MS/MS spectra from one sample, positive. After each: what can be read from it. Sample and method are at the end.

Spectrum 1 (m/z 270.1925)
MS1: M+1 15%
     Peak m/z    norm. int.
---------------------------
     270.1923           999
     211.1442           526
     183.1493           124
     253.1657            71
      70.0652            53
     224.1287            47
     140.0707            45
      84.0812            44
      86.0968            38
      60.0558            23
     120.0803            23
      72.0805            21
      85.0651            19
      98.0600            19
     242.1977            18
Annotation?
[M+H]+ of C12H23N5O2; a weak lead is cyclo(L-Leu-Arg), CC(C)CC1NC(=O)C(CCCNC(=N)N)NC1=O or something close to it. Class: Carboxylic acids and derivatives. (p = 0.51). Retention time: 255 s. CE 30.
Ranked candidates for C12H23N5O2 [M+H]+: cyclo(L-Leu-Arg), CC(C)CC1NC(=O)C(CCCNC(=N)N)NC1=O: 0.44; CCC(C)C1NC(=O)C(CCCNC(=N)N)NC1=O (in silico): 0.07; other: 0.49
Assigned peaks: 270.1923 precursor; 253.1657 C12H21N4O2+ (loss of NH3); 211.1442 C11H19N2O2+ (loss of CH5N3); 183.1493 C10H19N2O+ (loss of C2H5N3O); 140.0707 C7H10NO2+ (loss of C5H14N4); 120.0803 C8H10N+ (loss of C4H14N4O2); 86.0968 C5H12N+ (loss of C7H12N4O2); 84.0812 C5H10N+ (loss of C7H14N4O2); 70.0652 C4H8N+

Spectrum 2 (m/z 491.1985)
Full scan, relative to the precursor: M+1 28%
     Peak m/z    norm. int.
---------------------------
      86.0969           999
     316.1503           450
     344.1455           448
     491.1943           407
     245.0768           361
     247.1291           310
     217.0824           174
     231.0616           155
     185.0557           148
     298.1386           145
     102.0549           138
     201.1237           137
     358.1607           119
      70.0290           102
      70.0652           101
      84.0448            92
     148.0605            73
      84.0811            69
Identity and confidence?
Ion C19H31N4O11+, likely [M+H]+ of C19H30N4O11; structure open. (p = 0.82). Retention time: 256 s. CE 30.
Ranked candidates for C19H30N4O11 [M+H]+: CC(C)CC(NC(=O)C(CC(=O)O)NC(=O)C(N)CC(=O)O)C(=O)NC(CCC(=O)O)C(=O)O (in silico): 0.07; Asp-Leu-Glu-Asp, CC(C)CC(NC(=O)C(N)CC(=O)O)C(=O)NC(CCC(=O)O)C(=O)NC(CC(=O)O)C(=O)O: 0.03; other: 0.90
Assigned peaks: 491.1943 precursor; 358.1607 C15H24N3O7+ (loss of C4H7NO4); 344.1455 C14H22N3O7+ (loss of C5H9NO4); 316.1503 C13H22N3O6+ (loss of C6H9NO5); 247.1291 C10H19N2O5+; 245.0768 C9H13N2O6+; 231.0616 C8H11N2O6+; 217.0824 C8H13N2O5+; 201.1237 C9H17N2O3+; 185.0557 C7H9N2O4+; 148.0605 C5H10NO4+; 102.0549 C4H8NO2+; 86.0969 C5H12N+; 84.0811 C5H10N+; 84.0448 C4H6NO+; 70.0652 C4H8N+; 70.0290 C3H4NO+

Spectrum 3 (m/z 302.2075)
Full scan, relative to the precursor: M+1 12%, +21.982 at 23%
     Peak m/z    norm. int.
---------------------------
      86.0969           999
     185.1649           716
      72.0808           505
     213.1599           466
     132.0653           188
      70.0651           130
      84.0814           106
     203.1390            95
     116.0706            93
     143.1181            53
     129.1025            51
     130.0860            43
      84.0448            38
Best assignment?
[M+H]+ of C14H27N3O4; a weak lead is Ile-Val-Ala, CCC(C)C(N)C(=O)NC(C(=O)NC(C)C(=O)O)C(C)C or something close to it. (p = 0.51). Retention time: 257 s. CE 30.
Ranked candidates for C14H27N3O4 [M+H]+: Ile-Val-Ala, CCC(C)C(N)C(=O)NC(C(=O)NC(C)C(=O)O)C(C)C: 0.24; Val-Ile-Ala, CCC(C)C(NC(=O)C(N)C(C)C)C(=O)NC(C)C(=O)O: 0.04; Leu-Val-Ala, CC(C)CC(N)C(=O)NC(C(=O)NC(C)C(=O)O)C(C)C: 0.03; other: 0.69
Assigned peaks: 213.1599 C11H21N2O2+ (loss of C3H7NO2); 203.1390 C9H19N2O3+ (loss of C5H9NO); 185.1649 C10H21N2O+ (loss of C4H7NO3); 143.1181 C7H15N2O+ (loss of C7H13NO3); 132.0653 C5H10NO3+ (loss of C9H18N2O); 130.0860 C6H12NO2+ (loss of C8H16N2O2); 129.1025 C6H13N2O+ (loss of C8H15NO3); 116.0706 C5H10NO2+ (loss of C9H18N2O2); 86.0969 C5H12N+; 84.0814 C5H10N+; 72.0808 C4H10N+; 70.0651 C4H8N+

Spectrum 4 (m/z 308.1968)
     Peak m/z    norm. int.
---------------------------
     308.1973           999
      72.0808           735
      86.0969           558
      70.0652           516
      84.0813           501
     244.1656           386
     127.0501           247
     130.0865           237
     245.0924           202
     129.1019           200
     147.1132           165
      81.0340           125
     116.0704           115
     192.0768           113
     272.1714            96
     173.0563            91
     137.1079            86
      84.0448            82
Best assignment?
Best ion formula, uncertain: C16H26N3O3+. (p = 0.63) The spectrum may be mixed. Retention time: 261 s. CE 30.
Assigned peaks: 308.1973 precursor; 244.1656 C11H22N3O3+ (loss of C5H4); 192.0768 C9H10N3O2+ (loss of C7H16O); 147.1132 C6H15N2O2+ (loss of C10H11NO); 137.1079 C8H13N2+ (loss of C8H13NO3); 130.0865 C6H12NO2+ (loss of C10H14N2O); 129.1019 C6H13N2O+ (loss of C10H13NO2); 127.0501 C5H7N2O2+ (loss of C11H19NO); 116.0704 C5H10NO2+ (loss of C11H16N2O); 86.0969 C5H12N+; 84.0813 C5H10N+; 84.0448 C4H6NO+; 81.0340 C5H5O+; 72.0808 C4H10N+; 70.0652 C4H8N+

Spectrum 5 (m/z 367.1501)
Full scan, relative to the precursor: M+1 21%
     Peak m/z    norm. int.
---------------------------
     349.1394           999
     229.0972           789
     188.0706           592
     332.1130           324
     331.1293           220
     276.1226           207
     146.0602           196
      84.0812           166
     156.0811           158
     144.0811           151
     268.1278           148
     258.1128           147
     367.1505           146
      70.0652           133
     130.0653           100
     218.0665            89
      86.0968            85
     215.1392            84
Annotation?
[M+H]+ of C17H22N2O7; probably 1-beta-D-Glucopyranosyl-L-tryptophan, NC(Cc1cn(C2OC(CO)C(O)C(O)C2O)c2ccccc12)C(=O)O or a near isomer. (p = 0.83). Retention time: 263 s. CE 30.
Ranked candidates for C17H22N2O7 [M+H]+: Tryptophan 2-C-mannoside, NC(Cc1c(C2OC(CO)C(O)C(O)C2O)[nH]c2ccccc12)C(=O)O: 0.30; 1-beta-D-Glucopyranosyl-L-tryptophan, NC(Cc1cn(C2OC(CO)C(O)C(O)C2O)c2ccccc12)C(=O)O: 0.22; O=C(O)C1Cc2c([nH]c3ccccc23)C(C(O)C(O)C(O)C(O)CO)N1: 0.03; other: 0.45
Assigned peaks: 367.1505 precursor; 349.1394 C17H21N2O6+ (loss of H2O); 332.1130 C17H18NO6+ (loss of H2O + NH3); 331.1293 C17H19N2O5+ (loss of 2 H2O); 276.1226 C15H18NO4+ (loss of C2H5NO3); 258.1128 C15H16NO3+ (loss of C2H7NO4); 229.0972 C13H13N2O2+ (loss of C4H10O5); 218.0665 C8H12NO6+ (loss of C9H11NO); 215.1392 C10H19N2O3+ (loss of C7H4O4); 188.0706 C11H10NO2+ (loss of C6H13NO5); 156.0811 C11H10N+; 146.0602 C9H8NO+; 144.0811 C10H10N+; 130.0653 C9H8N+; 86.0968 C5H12N+; 84.0812 C5H10N+; 70.0652 C4H8N+

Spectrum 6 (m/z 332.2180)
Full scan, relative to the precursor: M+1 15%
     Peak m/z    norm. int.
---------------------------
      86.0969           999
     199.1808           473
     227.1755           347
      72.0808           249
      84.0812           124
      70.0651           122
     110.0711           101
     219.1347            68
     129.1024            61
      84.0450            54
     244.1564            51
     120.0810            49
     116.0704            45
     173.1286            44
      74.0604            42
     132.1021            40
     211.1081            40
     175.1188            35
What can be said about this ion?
Ion C15H30N3O5+, likely [M+H]+ of C15H29N3O5; structure open. (p = 0.94). Retention time: 264 s. CE 30.
Ranked candidates for C15H29N3O5 [M+H]+: Ile-Ile-Ser, CCC(C)C(N)C(=O)NC(C(=O)NC(CO)C(=O)O)C(C)CC: 0.09; Ile-Leu-Ser, CCC(C)C(N)C(=O)NC(CC(C)C)C(=O)NC(CO)C(=O)O: 0.08; Leu-Ile-Ser, CCC(C)C(NC(=O)C(N)CC(C)C)C(=O)NC(CO)C(=O)O: 0.07; Leu-Leu-Ser, CC(C)CC(N)C(=O)NC(CC(C)C)C(=O)NC(CO)C(=O)O: 0.05; other: 0.71
Assigned peaks: 227.1755 C12H23N2O2+ (loss of C3H7NO3); 219.1347 C9H19N2O4+ (loss of C6H11NO); 199.1808 C11H23N2O+ (loss of C4H7NO4); 173.1286 C8H17N2O2+ (loss of C7H13NO3); 132.1021 C6H14NO2+; 129.1024 C6H13N2O+; 120.0810 C8H10N+; 116.0704 C5H10NO2+; 110.0711 C5H8N3+; 86.0969 C5H12N+; 84.0812 C5H10N+; 84.0450 C4H6NO+; 74.0604 C3H8NO+; 72.0808 C4H10N+; 70.0651 C4H8N+

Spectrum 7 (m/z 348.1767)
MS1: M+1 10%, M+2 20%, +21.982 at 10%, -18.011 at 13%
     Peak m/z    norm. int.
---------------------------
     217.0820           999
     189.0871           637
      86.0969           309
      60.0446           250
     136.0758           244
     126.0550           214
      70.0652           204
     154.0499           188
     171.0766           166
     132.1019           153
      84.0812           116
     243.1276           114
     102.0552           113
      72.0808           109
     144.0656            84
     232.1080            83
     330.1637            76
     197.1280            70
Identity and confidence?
[M+H]+ of C14H25N3O7; a weak lead is Ser-Glu-Ile, CCC(C)C(NC(=O)C(CCC(=O)O)NC(=O)C(N)CO)C(=O)O or something close to it. (p = 0.51). Retention time: 267 s. CE 30.
Ranked candidates for C14H25N3O7 [M+H]+: Ser-Glu-Leu, CC(C)CC(NC(=O)C(CCC(=O)O)NC(=O)C(N)CO)C(=O)O: 0.24; Ser-Glu-Ile, CCC(C)C(NC(=O)C(CCC(=O)O)NC(=O)C(N)CO)C(=O)O: 0.07; other: 0.69
Assigned peaks: 232.1080 C12H14N3O2+ (loss of C2H12O5); 217.0820 C8H13N2O5+ (loss of C6H13NO2); 197.1280 C10H17N2O2+ (loss of C4H9NO5); 189.0871 C7H13N2O4+ (loss of C7H13NO3); 171.0766 C7H11N2O3+ (loss of C7H15NO4); 154.0499 C7H8NO3+ (loss of C7H18N2O4); 144.0656 C6H10NO3+; 136.0758 C8H10NO+; 132.1019 C6H14NO2+; 126.0550 C6H8NO2+; 102.0552 C4H8NO2+; 86.0969 C5H12N+; 84.0812 C5H10N+; 72.0808 C4H10N+; 70.0652 C4H8N+; 60.0446 C2H6NO+

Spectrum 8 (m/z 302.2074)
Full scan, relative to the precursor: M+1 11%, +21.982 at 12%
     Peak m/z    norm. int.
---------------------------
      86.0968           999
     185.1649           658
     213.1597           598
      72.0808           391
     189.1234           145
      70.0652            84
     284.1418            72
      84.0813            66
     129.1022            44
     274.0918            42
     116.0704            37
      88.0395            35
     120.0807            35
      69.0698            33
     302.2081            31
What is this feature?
[M+H]+ of C14H27N3O4; a weak lead is Ile-Val-Ala, CCC(C)C(N)C(=O)NC(C(=O)NC(C)C(=O)O)C(C)C or something close to it. (p = 0.51). Retention time: 268 s. CE 30.
Ranked candidates for C14H27N3O4 [M+H]+: Ile-Val-Ala, CCC(C)C(N)C(=O)NC(C(=O)NC(C)C(=O)O)C(C)C: 0.24; Val-Ile-Ala, CCC(C)C(NC(=O)C(N)C(C)C)C(=O)NC(C)C(=O)O: 0.04; Leu-Val-Ala, CC(C)CC(N)C(=O)NC(C(=O)NC(C)C(=O)O)C(C)C: 0.03; other: 0.69
Assigned peaks: 302.2081 precursor; 213.1597 C11H21N2O2+ (loss of C3H7NO2); 189.1234 C8H17N2O3+ (loss of C6H11NO); 185.1649 C10H21N2O+ (loss of C4H7NO3); 129.1022 C6H13N2O+ (loss of C8H15NO3); 86.0968 C5H12N+; 84.0813 C5H10N+; 72.0808 C4H10N+; 70.0652 C4H8N+

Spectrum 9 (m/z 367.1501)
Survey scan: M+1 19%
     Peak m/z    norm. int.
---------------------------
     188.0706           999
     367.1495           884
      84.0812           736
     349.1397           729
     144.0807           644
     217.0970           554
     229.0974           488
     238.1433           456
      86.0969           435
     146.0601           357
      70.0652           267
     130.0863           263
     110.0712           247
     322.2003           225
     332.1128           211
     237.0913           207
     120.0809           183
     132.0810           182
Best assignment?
[M+H]+ of C17H22N2O7; a weak lead is 1-beta-D-Glucopyranosyl-L-tryptophan, NC(Cc1cn(C2OC(CO)C(O)C(O)C2O)c2ccccc12)C(=O)O or something close to it. (p = 0.55). Retention time: 268 s. CE 30.
Ranked candidates for C17H22N2O7 [M+H]+: 1-beta-D-Glucopyranosyl-L-tryptophan, NC(Cc1cn(C2OC(CO)C(O)C(O)C2O)c2ccccc12)C(=O)O: 0.35; Tryptophan 2-C-mannoside, NC(Cc1c(C2OC(CO)C(O)C(O)C2O)[nH]c2ccccc12)C(=O)O: 0.06; other: 0.59
Assigned peaks: 367.1495 precursor; 349.1397 C17H21N2O6+ (loss of H2O); 332.1128 C17H18NO6+ (loss of H2O + NH3); 238.1433 C13H20NO3+ (loss of C4H3NO4); 237.0913 C16H13O2+ (loss of CH10N2O5); 229.0974 C13H13N2O2+ (loss of C4H10O5); 217.0970 C12H13N2O2+ (loss of C5H10O5); 188.0706 C11H10NO2+ (loss of C6H13NO5); 146.0601 C9H8NO+; 144.0807 C10H10N+; 132.0810 C9H10N+; 130.0863 C6H12NO2+; 120.0809 C8H10N+; 86.0969 C5H12N+; 84.0812 C5H10N+; 70.0652 C4H8N+

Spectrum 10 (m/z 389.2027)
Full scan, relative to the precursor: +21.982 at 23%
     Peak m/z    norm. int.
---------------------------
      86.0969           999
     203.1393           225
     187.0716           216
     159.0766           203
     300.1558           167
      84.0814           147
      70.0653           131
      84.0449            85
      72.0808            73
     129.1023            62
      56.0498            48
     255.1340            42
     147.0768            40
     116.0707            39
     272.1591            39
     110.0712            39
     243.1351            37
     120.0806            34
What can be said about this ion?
Low-mass fragments fit 159.0766 C6H11N2O3+, 129.1023 C6H13N2O+, 86.0969 C5H12N+, 84.0449 C4H6NO+, 72.0808 C4H10N+, 70.0653 C4H8N+. Commonly read as 86.0969 (leucine or isoleucine immonium), though other structures fit. No formula scored well. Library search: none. Retention time: 272 s. CE 30.

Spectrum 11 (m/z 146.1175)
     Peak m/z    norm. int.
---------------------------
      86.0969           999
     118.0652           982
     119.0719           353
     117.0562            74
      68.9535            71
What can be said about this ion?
Ion formula C7H16NO2+; adduct and structure open. Retention time: 273 s. CE 30.

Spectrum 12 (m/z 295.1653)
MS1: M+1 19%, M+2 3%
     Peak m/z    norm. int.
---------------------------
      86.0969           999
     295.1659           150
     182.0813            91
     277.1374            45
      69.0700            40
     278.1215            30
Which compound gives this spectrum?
[M+H]+ of C15H22N2O4; a weak lead is H-Leu-Tyr-OH, CC(C)CC(N)C(=O)NC(Cc1ccc(O)cc1)C(=O)O or something close to it. Class: Carboxylic acids and derivatives. (p = 0.54). Retention time: 279 s. CE 30.
Ranked candidates for C15H22N2O4 [M+H]+: H-Leu-Tyr-OH, CC(C)CC(N)C(=O)NC(Cc1ccc(O)cc1)C(=O)O: 0.54; Ile-Tyr, CCC(C)C(N)C(=O)NC(Cc1ccc(O)cc1)C(=O)O: 0.11; other: 0.35
Assigned peaks: 295.1659 precursor; 182.0813 C9H12NO3+ (loss of C6H11NO); 86.0969 C5H12N+

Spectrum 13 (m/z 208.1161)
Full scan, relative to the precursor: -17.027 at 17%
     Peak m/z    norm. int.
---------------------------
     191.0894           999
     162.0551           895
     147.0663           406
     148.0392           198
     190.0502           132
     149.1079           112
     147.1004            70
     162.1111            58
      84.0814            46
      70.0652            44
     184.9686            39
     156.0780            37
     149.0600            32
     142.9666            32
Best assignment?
Mass differences fit NH3 to 191.0894. No formula scored well. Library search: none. Retention time: 280 s. CE 30.

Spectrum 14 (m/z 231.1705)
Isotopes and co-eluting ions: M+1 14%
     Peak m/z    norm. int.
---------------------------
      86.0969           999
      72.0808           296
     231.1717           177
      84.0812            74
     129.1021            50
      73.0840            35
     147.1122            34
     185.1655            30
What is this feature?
[M+H]+ of C11H22N2O3; a weak lead is H-Ile-Val-OH, CCC(C)C(N)C(=O)NC(C(=O)O)C(C)C or something close to it. (p = 0.56). Retention time: 282 s. CE 30.
Ranked candidates for C11H22N2O3 [M+H]+: H-Ile-Val-OH, CCC(C)C(N)C(=O)NC(C(=O)O)C(C)C: 0.25; Leucylvaline, CC(C)CC(N)C(=O)NC(C(=O)O)C(C)C: 0.06; other: 0.69
Assigned peaks: 231.1717 precursor; 129.1021 C6H13N2O+ (loss of C5H10O2); 86.0969 C5H12N+ (loss of C6H11NO3); 84.0812 C5H10N+ (loss of C6H13NO3); 72.0808 C4H10N+ (loss of C7H13NO3)

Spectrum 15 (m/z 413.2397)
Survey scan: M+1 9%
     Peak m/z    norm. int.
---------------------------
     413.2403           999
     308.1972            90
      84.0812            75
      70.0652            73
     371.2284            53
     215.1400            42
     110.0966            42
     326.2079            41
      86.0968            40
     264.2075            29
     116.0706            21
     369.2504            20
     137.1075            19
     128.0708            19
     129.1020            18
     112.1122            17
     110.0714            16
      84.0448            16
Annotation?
Mass differences fit C2H2O to 371.2284, CO2 to 369.2504. Tentative formulas, best first: C19H33N4O6+ 0.68. If right, neutral C19H32N4O6, [M+H]+. Assuming C19H33N4O6+: fragment formulas: 371.2284 C17H31N4O5+, 369.2504 C18H33N4O4+, 326.2079 C16H28N3O4+, 308.1972 C16H26N3O3+, 264.2075 C15H26N3O+, 215.1400 C10H19N2O3+, 137.1075 C8H13N2+, 129.1020 C6H13N2O+, 128.0708 C6H10NO2+, 116.0706 C5H10NO2+, 112.1122 C7H14N+, 110.0966 C7H12N+, 110.0714 C5H8N3+, 86.0968 C5H12N+, 84.0812 C5H10N+, 84.0448 C4H6NO+, 70.0652 C4H8N+. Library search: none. Retention time: 285 s. CE 30.

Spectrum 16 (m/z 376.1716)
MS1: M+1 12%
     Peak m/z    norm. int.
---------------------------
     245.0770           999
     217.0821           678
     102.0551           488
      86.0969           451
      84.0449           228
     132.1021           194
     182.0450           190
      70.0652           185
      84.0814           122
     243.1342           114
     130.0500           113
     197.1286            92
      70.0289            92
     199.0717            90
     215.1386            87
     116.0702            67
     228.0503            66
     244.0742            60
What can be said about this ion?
[M+H]+ of C15H25N3O8; a weak lead is Asp-Glu-Leu, CC(C)CC(NC(=O)C(CCC(=O)O)NC(=O)C(N)CC(=O)O)C(=O)O or something close to it. (p = 0.51). Retention time: 288 s. CE 30.
Ranked candidates for C15H25N3O8 [M+H]+: Asp-Glu-Ile, CCC(C)C(NC(=O)C(CCC(=O)O)NC(=O)C(N)CC(=O)O)C(=O)O: 0.09; Asp-Glu-Leu, CC(C)CC(NC(=O)C(CCC(=O)O)NC(=O)C(N)CC(=O)O)C(=O)O: 0.08; other: 0.83
Assigned peaks: 245.0770 C9H13N2O6+ (loss of C6H13NO2); 243.1342 C11H19N2O4+ (loss of C4H7NO4); 228.0503 C9H10NO6+ (loss of C6H16N2O2); 217.0821 C8H13N2O5+ (loss of C7H13NO3); 215.1386 C10H19N2O3+ (loss of C5H7NO5); 199.0717 C8H11N2O4+ (loss of C7H15NO4); 197.1286 C10H17N2O2+ (loss of C5H9NO6); 182.0450 C8H8NO4+ (loss of C7H18N2O4); 132.1021 C6H14NO2+; 130.0500 C5H8NO3+; 116.0702 C5H10NO2+; 102.0551 C4H8NO2+; 86.0969 C5H12N+; 84.0814 C5H10N+; 84.0449 C4H6NO+; 70.0652 C4H8N+; 70.0289 C3H4NO+

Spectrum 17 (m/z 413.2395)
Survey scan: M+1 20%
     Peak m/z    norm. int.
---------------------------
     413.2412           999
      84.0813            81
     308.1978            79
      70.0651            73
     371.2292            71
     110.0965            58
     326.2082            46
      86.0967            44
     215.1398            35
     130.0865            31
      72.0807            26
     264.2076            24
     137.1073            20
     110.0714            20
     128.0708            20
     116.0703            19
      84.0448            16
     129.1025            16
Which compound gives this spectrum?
Mass differences fit C2H2O to 371.2292. Tentative formulas, best first: C19H33N4O6+ 0.75. If right, neutral C19H32N4O6, [M+H]+. Assuming C19H33N4O6+: fragment formulas: 371.2292 C17H31N4O5+, 326.2082 C16H28N3O4+, 308.1978 C16H26N3O3+, 264.2076 C15H26N3O+, 215.1398 C10H19N2O3+, 137.1073 C8H13N2+, 130.0865 C6H12NO2+, 129.1025 C6H13N2O+, 128.0708 C6H10NO2+, 116.0703 C5H10NO2+, 110.0965 C7H12N+, 110.0714 C5H8N3+, 86.0967 C5H12N+, 84.0813 C5H10N+, 84.0448 C4H6NO+, 72.0807 C4H10N+, 70.0651 C4H8N+. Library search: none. Retention time: 289 s. CE 30.

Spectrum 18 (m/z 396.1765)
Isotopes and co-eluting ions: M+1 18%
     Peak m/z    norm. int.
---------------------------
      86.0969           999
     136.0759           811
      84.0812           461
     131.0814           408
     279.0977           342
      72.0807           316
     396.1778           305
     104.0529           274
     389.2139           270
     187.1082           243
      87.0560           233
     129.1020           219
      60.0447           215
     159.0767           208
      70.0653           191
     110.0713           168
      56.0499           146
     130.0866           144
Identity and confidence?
Best ion formula, uncertain: C18H26N3O7+. (p = 0.83). Retention time: 292 s. CE 30.
Ranked candidates for C18H25N3O7 [M+H]+: Tyr-Asp-Val, CC(C)C(NC(=O)C(CC(=O)O)NC(=O)C(N)Cc1ccc(O)cc1)C(=O)O: 0.11; Val-Tyr-Asp, CC(C)C(N)C(=O)NC(Cc1ccc(O)cc1)C(=O)NC(CC(=O)O)C(=O)O: 0.06; Asp-Tyr-Val, CC(C)C(NC(=O)C(Cc1ccc(O)cc1)NC(=O)C(N)CC(=O)O)C(=O)O: 0.04; other: 0.79
Assigned peaks: 396.1778 precursor; 279.0977 C13H15N2O5+ (loss of C5H11NO2); 187.1082 C8H15N2O3+; 159.0767 C6H11N2O3+; 136.0759 C8H10NO+; 131.0814 C5H11N2O2+; 130.0866 C6H12NO2+; 129.1020 C6H13N2O+; 110.0713 C5H8N3+; 87.0560 C3H7N2O+; 86.0969 C5H12N+; 84.0812 C5H10N+; 72.0807 C4H10N+; 70.0653 C4H8N+; 60.0447 C2H6NO+; 56.0499 C3H6N+

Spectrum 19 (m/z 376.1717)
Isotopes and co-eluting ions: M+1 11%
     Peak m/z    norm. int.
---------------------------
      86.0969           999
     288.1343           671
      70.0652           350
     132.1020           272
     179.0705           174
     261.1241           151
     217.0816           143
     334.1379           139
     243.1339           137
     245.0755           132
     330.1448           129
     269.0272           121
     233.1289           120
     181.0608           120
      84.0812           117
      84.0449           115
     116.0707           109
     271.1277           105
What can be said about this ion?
[M+H]+ of C15H25N3O8; a weak lead is Glu-Asp-Ile, CCC(C)C(NC(=O)C(CC(=O)O)NC(=O)C(N)CCC(=O)O)C(=O)O or something close to it. (p = 0.50). Retention time: 293 s. CE 30.
Assigned peaks: 334.1379 C13H22N2O8+•; 261.1241 C14H17N2O3+ (loss of CH9NO5); 243.1339 C11H19N2O4+ (loss of C4H7NO4); 233.1289 C13H17N2O2+ (loss of C2H9NO6); 217.0816 C8H13N2O5+ (loss of C7H13NO3); 181.0608 C8H9N2O3+ (loss of C7H17NO5); 179.0705 C10H11O3+ (loss of C5H15N3O5); 132.1020 C6H14NO2+; 116.0707 C5H10NO2+; 86.0969 C5H12N+; 84.0812 C5H10N+; 84.0449 C4H6NO+; 70.0652 C4H8N+

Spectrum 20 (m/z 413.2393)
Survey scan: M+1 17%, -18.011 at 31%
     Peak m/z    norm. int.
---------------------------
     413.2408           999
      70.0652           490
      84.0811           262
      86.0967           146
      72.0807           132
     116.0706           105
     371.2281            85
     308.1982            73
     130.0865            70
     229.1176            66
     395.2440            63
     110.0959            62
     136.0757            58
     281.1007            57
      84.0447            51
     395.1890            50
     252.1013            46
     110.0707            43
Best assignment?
Mass differences fit C2H2O to 371.2281. Tentative formulas, best first: C19H33N4O6+ 0.54. If right, neutral C19H32N4O6, [M+H]+. Assuming C19H33N4O6+: fragment formulas: 371.2281 C17H31N4O5+, 252.1013 C16H14NO2+, 229.1176 C10H17N2O4+, 136.0757 C8H10NO+, 130.0865 C6H12NO2+, 116.0706 C5H10NO2+, 110.0959 C7H12N+, 110.0707 C5H8N3+, 86.0967 C5H12N+, 84.0811 C5H10N+, 84.0447 C4H6NO+, 72.0807 C4H10N+, 70.0652 C4H8N+. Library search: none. Retention time: 294 s. CE 30.

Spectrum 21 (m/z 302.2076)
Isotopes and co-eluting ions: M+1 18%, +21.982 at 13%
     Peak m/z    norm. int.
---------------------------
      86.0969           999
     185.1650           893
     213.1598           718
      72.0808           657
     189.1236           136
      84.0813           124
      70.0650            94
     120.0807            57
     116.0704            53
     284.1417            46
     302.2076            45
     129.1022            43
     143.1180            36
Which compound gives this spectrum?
[M+H]+ of C14H27N3O4; a weak lead is Ile-Val-Ala, CCC(C)C(N)C(=O)NC(C(=O)NC(C)C(=O)O)C(C)C or something close to it. (p = 0.51). Retention time: 295 s. CE 30.
Ranked candidates for C14H27N3O4 [M+H]+: Ile-Val-Ala, CCC(C)C(N)C(=O)NC(C(=O)NC(C)C(=O)O)C(C)C: 0.24; Val-Ile-Ala, CCC(C)C(NC(=O)C(N)C(C)C)C(=O)NC(C)C(=O)O: 0.04; Leu-Val-Ala, CC(C)CC(N)C(=O)NC(C(=O)NC(C)C(=O)O)C(C)C: 0.03; other: 0.69
Assigned peaks: 302.2076 precursor; 213.1598 C11H21N2O2+ (loss of C3H7NO2); 189.1236 C8H17N2O3+ (loss of C6H11NO); 185.1650 C10H21N2O+ (loss of C4H7NO3); 129.1022 C6H13N2O+ (loss of C8H15NO3); 120.0807 C8H10N+ (loss of C6H18N2O4); 116.0704 C5H10NO2+ (loss of C9H18N2O2); 86.0969 C5H12N+; 84.0813 C5H10N+; 72.0808 C4H10N+; 70.0650 C4H8N+

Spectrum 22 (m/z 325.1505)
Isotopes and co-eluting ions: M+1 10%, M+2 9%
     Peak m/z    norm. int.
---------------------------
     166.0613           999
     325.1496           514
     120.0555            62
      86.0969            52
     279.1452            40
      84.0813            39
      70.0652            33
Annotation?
Tentative formulas, best first: C14H21N4O5+ 0.86. If right, neutral C14H20N4O5, [M+H]+. Assuming C14H21N4O5+: peaks explained: 166.0613 C7H8N3O2+, 120.0555 C6H6N3+, 86.0969 C5H12N+. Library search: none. Retention time: 296 s. CE 30.

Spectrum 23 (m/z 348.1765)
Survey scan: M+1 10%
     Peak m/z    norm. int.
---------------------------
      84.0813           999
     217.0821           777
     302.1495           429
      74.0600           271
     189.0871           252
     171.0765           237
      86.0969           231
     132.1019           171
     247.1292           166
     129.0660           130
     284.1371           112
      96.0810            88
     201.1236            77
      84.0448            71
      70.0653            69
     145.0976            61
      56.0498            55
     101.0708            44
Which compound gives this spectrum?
[M+H]+ of C14H25N3O7; a weak lead is Thr-Asp-Ile, CCC(C)C(NC(=O)C(CC(=O)O)NC(=O)C(N)C(C)O)C(=O)O or something close to it. Class: Polypeptides. (p = 0.52). Retention time: 296 s. CE 30.
Ranked candidates for C14H25N3O7 [M+H]+: Thr-Asp-Ile, CCC(C)C(NC(=O)C(CC(=O)O)NC(=O)C(N)C(C)O)C(=O)O: 0.14; Thr-Asp-Leu, CC(C)CC(NC(=O)C(CC(=O)O)NC(=O)C(N)C(C)O)C(=O)O: 0.10; other: 0.76
Assigned peaks: 284.1371 C13H20N2O5+•; 247.1292 C10H19N2O5+ (loss of C4H7NO2); 217.0821 C8H13N2O5+ (loss of C6H13NO2); 201.1236 C9H17N2O3+ (loss of C5H9NO4); 189.0871 C7H13N2O4+ (loss of C7H13NO3); 171.0765 C7H11N2O3+ (loss of C7H15NO4); 145.0976 C6H13N2O2+; 132.1019 C6H14NO2+; 129.0660 C5H9N2O2+; 101.0708 C4H9N2O+; 96.0810 C6H10N+; 86.0969 C5H12N+; 84.0813 C5H10N+; 84.0448 C4H6NO+; 74.0600 C3H8NO+; 70.0653 C4H8N+; 56.0498 C3H6N+

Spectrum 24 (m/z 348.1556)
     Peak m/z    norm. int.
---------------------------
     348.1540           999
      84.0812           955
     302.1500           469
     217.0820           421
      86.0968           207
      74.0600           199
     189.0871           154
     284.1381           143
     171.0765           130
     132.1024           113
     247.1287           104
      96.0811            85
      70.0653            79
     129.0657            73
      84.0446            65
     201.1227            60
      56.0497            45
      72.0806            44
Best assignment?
Best ion formula, uncertain: C17H22N3O5+. (p = 0.63) The spectrum may be mixed. Retention time: 297 s. CE 30.
Assigned peaks: 348.1540 precursor; 302.1500 C16H20N3O3+ (loss of CH2O2); 217.0820 C8H13N2O5+ (loss of C9H9N); 201.1227 C9H17N2O3+ (loss of C8H5NO2); 189.0871 C7H13N2O4+ (loss of C10H9NO); 171.0765 C7H11N2O3+ (loss of C10H11NO2); 132.1024 C6H14NO2+; 129.0657 C5H9N2O2+; 96.0811 C6H10N+; 86.0968 C5H12N+; 84.0812 C5H10N+; 84.0446 C4H6NO+; 74.0600 C3H8NO+; 72.0806 C4H10N+; 70.0653 C4H8N+; 56.0497 C3H6N+

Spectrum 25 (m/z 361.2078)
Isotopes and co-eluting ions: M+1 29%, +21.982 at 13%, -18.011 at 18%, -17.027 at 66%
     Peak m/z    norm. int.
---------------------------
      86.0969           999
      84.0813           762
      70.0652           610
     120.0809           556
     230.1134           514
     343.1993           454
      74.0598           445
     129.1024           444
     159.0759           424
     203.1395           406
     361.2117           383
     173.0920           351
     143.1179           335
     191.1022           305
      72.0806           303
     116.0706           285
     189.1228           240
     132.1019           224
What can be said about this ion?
Ion C15H29N4O6+, likely [M+H]+ of C15H28N4O6; structure open. (p = 0.90). Retention time: 298 s. CE 30.
Assigned peaks: 361.2117 precursor; 230.1134 C9H16N3O4+ (loss of C6H13NO2); 203.1395 C9H19N2O3+ (loss of C6H10N2O3); 191.1022 C7H15N2O4+ (loss of C8H14N2O2); 189.1228 C8H17N2O3+ (loss of C7H12N2O3); 173.0920 C7H13N2O3+ (loss of C8H16N2O3); 159.0759 C6H11N2O3+; 143.1179 C7H15N2O+; 132.1019 C6H14NO2+; 129.1024 C6H13N2O+; 120.0809 C8H10N+; 116.0706 C5H10NO2+; 86.0969 C5H12N+; 84.0813 C5H10N+; 74.0598 C3H8NO+; 72.0806 C4H10N+; 70.0652 C4H8N+

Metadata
Mass spectrometer: Thermo Q Exactive Orbitrap
Study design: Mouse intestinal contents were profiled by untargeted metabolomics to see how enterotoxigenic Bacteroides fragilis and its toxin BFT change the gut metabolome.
Run type: pooled QC
Run details: chromatography: Reversed phase; Thermo Hypersil GOLD aQ (100 x 2.1mm,1.9um); material: Feces
Dataset: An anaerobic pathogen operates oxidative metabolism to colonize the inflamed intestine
